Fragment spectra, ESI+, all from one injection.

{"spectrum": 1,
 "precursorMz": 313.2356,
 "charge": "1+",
 "peak_list": [[67.0545,38,"C5H7+"],[81.0699,60,"C6H9+"],[83.0855,30,"C6H11+"],[93.0698,42,"C7H9+"],[95.0854,46,"C7H11+"],[107.0854,36,"C8H11+"],[109.1011,39,"C8H13+"],[121.1011,31],[125.0960,32],[137.0598,29,"C8H9O2+ (loss of C10H24O2)"],[149.1324,29,"C11H17+ (loss of C7H16O4)"],[277.2151,67,"C18H29O2+ (loss of 2 H2O)"],[295.1317,100],[295.2306,28]]}
Assignment: The ion is C18H33O4+. RT 3.7 min.

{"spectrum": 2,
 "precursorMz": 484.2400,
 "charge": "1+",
 "peak_list": [[95.0853,4,"C7H11+"],[99.0439,8,"C5H7O2+"],[107.0854,5,"C8H11+"],[109.0647,5,"C7H9O+"],[123.0806,5],[125.0961,5],[127.0754,4,"C7H11O2+"],[149.0981,4],[153.0908,4],[165.0908,4],[183.1018,4,"C10H15O3+"],[345.1440,16,"C18H21N2O5+ (loss of C8H13NO)"],[359.1597,100,"C19H23N2O5+ (loss of C7H11NO)"],[360.1634,28]]}
Assignment: Best ion formula, uncertain: C26H34N3O6+. This spectrum alone may not be enough to confirm it. RT 3.7 min.

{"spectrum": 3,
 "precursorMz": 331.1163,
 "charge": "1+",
 "peak_list": [[81.0700,14,"C6H9+"],[93.0697,18,"C7H9+"],[95.0854,19,"C7H11+"],[99.0802,13,"C6H11O+"],[107.0856,18,"C8H11+"],[109.0659,14,"C7H9O+"],[109.1015,13,"C8H13+"],[123.0803,17],[125.0977,12],[137.0598,50,"C8H9O2+ (loss of C10H10O4)"],[149.0594,12,"C9H9O2+ (loss of C9H10O4)"],[167.0700,47,"C9H11O3+ (loss of C9H8O3)"],[211.0753,13,"C14H11O2+ (loss of C4H8O4)"],[331.1166,100,"C18H19O6+ (precursor)"]]}
Assignment: C18H19O6+; most likely C18H18O6 as [M+H]+. No structure assigned. RT 3.6 min.

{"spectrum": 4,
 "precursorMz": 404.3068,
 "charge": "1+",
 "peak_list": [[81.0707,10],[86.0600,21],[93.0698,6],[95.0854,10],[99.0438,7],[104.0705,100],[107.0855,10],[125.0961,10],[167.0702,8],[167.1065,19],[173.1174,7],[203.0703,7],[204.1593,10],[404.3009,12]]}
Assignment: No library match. No confident formula. By mass alone: 107.0855 C8H11+, 104.0705 C4H10NO2+, 95.0854 C7H11+, 93.0698 C7H9+, 86.0600 C4H8NO+, 81.0707 C6H9+. RT 3.6 min.

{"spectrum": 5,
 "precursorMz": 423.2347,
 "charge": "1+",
 "peak_list": [[59.0496,16,"C3H7O+"],[81.0699,17,"C6H9+"],[93.0699,16,"C7H9+"],[95.0854,24,"C7H11+"],[99.0439,18,"C5H7O2+"],[107.0856,20,"C8H11+"],[109.0648,16,"C7H9O+"],[109.1012,27,"C8H13+"],[111.0804,17,"C7H11O+"],[123.0431,16,"C7H7O2+"],[125.0960,32],[173.1194,21],[229.1428,52],[423.2377,100,"C21H36NaO7+ (precursor)"]]}
Assignment: C21H36NaO7+; most likely C21H36O7 as [M+Na]+. No structure assigned. RT 3.6 min.

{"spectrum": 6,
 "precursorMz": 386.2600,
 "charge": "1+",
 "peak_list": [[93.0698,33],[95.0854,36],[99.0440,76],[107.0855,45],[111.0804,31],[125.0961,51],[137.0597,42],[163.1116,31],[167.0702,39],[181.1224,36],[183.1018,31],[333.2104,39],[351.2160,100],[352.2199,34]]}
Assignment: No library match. No confident formula. By mass alone: 107.0855 C8H11+, 95.0854 C7H11+, 93.0698 C7H9+. RT 3.6 min.

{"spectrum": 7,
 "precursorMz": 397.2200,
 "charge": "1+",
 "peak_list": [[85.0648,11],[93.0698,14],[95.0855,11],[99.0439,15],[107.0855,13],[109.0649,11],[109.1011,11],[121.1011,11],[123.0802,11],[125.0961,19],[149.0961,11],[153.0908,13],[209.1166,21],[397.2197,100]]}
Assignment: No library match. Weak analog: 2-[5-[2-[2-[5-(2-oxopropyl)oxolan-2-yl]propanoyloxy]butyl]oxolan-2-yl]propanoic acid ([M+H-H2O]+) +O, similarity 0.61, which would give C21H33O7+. Ranked ion formulas (unconfirmed): C21H33O7+ 0.33. By mass alone: 109.1011 C8H13+, 107.0855 C8H11+, 95.0855 C7H11+, 93.0698 C7H9+. RT 3.6 min.

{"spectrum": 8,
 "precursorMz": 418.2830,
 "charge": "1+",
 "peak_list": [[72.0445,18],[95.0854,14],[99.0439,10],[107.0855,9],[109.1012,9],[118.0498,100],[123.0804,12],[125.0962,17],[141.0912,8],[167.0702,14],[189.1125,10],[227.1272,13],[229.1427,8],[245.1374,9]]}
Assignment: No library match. No confident formula. By mass alone: 118.0498 C4H8NO3+, 109.1012 C8H13+, 107.0855 C8H11+, 95.0854 C7H11+, 72.0445 C3H6NO+. RT 3.8 min.

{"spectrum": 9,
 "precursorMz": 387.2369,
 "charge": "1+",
 "peak_list": [[55.0546,33,"C4H7+"],[67.0545,19,"C5H7+"],[79.0543,26,"C6H7+"],[81.0699,24,"C6H9+"],[83.0856,35,"C6H11+"],[95.0854,14,"C7H11+"],[97.1011,87,"C7H13+"],[107.0855,37,"C8H11+"],[125.0961,100],[137.0598,18,"C8H9O2+"],[153.0908,16,"C9H13O2+"],[171.1016,15,"C9H15O3+"],[189.1120,58,"C9H17O4+ (loss of C11H18O3)"],[387.2390,32,"C20H35O7+ (precursor)"]]}
Assignment: Best ion formula, uncertain: C20H35O7+. RT 3.7 min.

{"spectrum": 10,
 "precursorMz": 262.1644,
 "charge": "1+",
 "peak_list": [[93.0698,23,"C7H9+ (loss of C5H15NO5)"],[99.0439,65,"C5H7O2+ (loss of C7H17NO3)"],[107.0855,37,"C8H11+ (loss of C4H13NO5)"],[109.1011,26,"C8H13+ (loss of C4H11NO5)"],[121.1012,100],[125.0960,23],[131.0856,32,"C10H11+ (loss of C2H13NO5)"],[149.0961,63],[155.1065,26,"C9H15O2+ (loss of C3H9NO3)"],[164.0452,22],[167.1064,96,"C10H15O2+ (loss of C2H9NO3)"],[173.1173,65,"C9H17O3+ (loss of C3H7NO2)"],[185.1196,22],[195.1017,27,"C11H15O3+ (loss of CH9NO2)"]]}
Assignment: C12H24NO5+; most likely C12H20O5 as [M+NH4]+. No structure assigned. RT 3.7 min.

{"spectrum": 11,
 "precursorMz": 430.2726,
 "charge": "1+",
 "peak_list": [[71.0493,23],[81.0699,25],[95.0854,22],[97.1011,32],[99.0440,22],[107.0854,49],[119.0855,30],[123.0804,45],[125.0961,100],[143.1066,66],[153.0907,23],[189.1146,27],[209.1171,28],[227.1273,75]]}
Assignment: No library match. No confident formula. By mass alone: 119.0855 C9H11+, 107.0854 C8H11+, 97.1011 C7H13+, 95.0854 C7H11+, 81.0699 C6H9+. RT 3.7 min.

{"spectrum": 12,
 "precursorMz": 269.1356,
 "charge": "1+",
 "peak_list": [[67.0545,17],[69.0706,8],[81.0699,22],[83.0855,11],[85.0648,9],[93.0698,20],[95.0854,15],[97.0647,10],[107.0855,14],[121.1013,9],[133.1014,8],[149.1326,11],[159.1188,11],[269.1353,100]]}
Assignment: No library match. No confident formula. By mass alone: 133.1014 C10H13+, 107.0855 C8H11+, 95.0854 C7H11+, 93.0698 C7H9+, 83.0855 C6H11+, 81.0699 C6H9+, 69.0706 C5H9+, 67.0545 C5H7+. RT 3.7 min.

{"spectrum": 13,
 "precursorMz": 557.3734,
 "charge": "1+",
 "peak_list": [[71.0493,40,"C4H7O+"],[95.0490,37,"C6H7O+"],[95.0854,35,"C7H11+"],[99.0440,37,"C5H7O2+"],[107.0856,56,"C8H11+"],[109.0649,44,"C7H9O+"],[125.0961,79],[127.0755,37,"C7H11O2+"],[127.1118,44,"C8H15O+"],[140.0683,100],[143.1086,53],[149.0960,41],[153.0912,42,"C9H13O2+"],[155.1066,36,"C9H15O2+"]]}
Assignment: C30H53O9+; most likely C30H52O9 as [M+H]+. No structure assigned. RT 3.7 min.

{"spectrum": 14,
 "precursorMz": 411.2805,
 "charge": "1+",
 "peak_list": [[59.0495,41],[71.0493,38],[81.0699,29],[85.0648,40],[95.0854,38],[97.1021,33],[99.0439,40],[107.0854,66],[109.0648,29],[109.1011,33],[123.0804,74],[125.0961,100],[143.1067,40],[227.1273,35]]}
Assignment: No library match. No confident formula. By mass alone: 109.1011 C8H13+, 107.0854 C8H11+, 97.1021 C7H13+, 95.0854 C7H11+, 81.0699 C6H9+, 59.0495 C3H7O+. RT 3.7 min.

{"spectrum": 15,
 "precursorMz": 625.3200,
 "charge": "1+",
 "peak_list": [[93.0706,35,"C7H9+"],[95.0862,32,"C7H11+"],[109.0659,37,"C7H9O+"],[125.0974,36],[126.0928,43],[149.0616,34],[149.0981,37],[167.0705,60,"C9H11O3+"],[181.0497,50,"C9H9O4+"],[182.0813,100],[191.0726,37],[209.0840,42],[281.1400,32,"C15H21O5+"],[377.1767,33]]}
Assignment: Best ion formula, uncertain: C32H49O12+. RT 3.6 min.

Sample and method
Sample origin: Homo sapiens
Instrument: Q Exactive
Preparation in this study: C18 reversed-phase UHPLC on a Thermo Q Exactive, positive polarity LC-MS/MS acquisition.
Method: C18 RP-UHPLC, positive mode, Q Exactive
Material: feces
Project: ONR HumanStudy
